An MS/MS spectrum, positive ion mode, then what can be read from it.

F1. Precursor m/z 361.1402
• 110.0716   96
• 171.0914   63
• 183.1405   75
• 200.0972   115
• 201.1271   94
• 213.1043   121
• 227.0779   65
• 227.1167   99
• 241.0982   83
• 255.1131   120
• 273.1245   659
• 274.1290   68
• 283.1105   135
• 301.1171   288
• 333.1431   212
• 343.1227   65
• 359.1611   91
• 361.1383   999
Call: Low-mass fragments fit 110.0716 C5H8N3+. Formula: undetermined. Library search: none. Eluted at 245 s.

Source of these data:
Organism or sample type: Mus musculus
Acquired on: maXis
Study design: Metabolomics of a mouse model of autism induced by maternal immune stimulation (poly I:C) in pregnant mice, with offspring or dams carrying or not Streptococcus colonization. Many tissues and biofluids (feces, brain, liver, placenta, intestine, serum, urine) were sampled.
Run details: treatment: poly I:C, no Streptococcus; material: placenta
Study: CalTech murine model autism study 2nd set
